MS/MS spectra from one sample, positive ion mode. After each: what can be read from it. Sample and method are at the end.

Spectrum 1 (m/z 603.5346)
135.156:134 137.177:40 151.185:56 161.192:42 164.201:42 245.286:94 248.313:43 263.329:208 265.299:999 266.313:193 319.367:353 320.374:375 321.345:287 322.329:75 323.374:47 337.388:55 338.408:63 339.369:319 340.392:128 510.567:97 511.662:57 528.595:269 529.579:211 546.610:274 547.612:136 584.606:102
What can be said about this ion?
The ion is C39H71O4+. A better scan would help confirm this. RT = 27.7 min

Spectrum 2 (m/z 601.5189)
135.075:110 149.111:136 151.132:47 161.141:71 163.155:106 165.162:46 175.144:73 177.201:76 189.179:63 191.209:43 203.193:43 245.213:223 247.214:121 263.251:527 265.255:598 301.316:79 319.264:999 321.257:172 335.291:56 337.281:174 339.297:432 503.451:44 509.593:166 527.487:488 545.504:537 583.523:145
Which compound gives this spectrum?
Assigned ions: 321.257 C24H33+, 319.264 C21H35O2+. Ion formula probably C39H69O4+. RT = 27.7 min

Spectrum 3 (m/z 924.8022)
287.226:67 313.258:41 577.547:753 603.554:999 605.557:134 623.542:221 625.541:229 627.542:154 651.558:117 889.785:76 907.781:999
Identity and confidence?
Assigned ions: 907.781 C59H103O6+, 651.558 C40H75O6+, 625.541 C38H73O6+, 623.542 C42H71O3+. Ion formula probably C59H106NO6+. Estimated probability 0.84. RT = 27.7 min

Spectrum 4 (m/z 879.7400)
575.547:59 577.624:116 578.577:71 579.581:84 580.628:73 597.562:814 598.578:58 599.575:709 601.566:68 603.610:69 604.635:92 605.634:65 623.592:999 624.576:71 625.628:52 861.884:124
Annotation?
The ion is C55H100NaO6+. A better scan would help confirm this. Estimated probability 0.97. RT = 27.8 min

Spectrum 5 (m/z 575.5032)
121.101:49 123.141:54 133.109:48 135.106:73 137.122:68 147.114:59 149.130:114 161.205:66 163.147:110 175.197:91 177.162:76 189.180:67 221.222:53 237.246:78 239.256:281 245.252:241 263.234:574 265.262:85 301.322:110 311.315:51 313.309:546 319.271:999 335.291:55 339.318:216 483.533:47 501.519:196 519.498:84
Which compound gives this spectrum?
Fragments: 313.309 C20H41O2+, 121.101 C9H13+. Ion formula probably C37H67O4+. RT = 27.8 min

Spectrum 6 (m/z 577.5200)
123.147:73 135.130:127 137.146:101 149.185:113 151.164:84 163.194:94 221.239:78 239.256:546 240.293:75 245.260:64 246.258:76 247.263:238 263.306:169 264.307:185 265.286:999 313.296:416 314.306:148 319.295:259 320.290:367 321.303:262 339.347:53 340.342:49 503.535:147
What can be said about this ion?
Ion formula probably C37H69O4+. A better scan would help confirm this. RT = 27.8 min

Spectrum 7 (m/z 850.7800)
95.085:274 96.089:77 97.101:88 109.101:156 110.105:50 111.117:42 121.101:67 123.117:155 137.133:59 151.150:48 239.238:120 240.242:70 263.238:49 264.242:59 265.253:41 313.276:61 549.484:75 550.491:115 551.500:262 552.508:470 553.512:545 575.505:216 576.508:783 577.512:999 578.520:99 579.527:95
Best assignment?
The ion is C53H102NO6+. The selected precursor is its M+2 isotope peak. RT = 27.8 min

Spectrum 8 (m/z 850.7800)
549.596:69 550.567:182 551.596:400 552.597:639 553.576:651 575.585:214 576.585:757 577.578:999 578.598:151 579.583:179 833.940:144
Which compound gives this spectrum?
Ion formula probably C53H102NO6+. The selected precursor is its M+2 isotope peak. RT = 27.8 min

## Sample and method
Instrument: LTQ Velos ETD
Study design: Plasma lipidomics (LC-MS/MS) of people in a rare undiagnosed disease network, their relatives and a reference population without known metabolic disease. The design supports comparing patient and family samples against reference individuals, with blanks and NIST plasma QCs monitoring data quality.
Method: LC-MS/MS lipidomics positive mode
Run type: pooled QC
Project: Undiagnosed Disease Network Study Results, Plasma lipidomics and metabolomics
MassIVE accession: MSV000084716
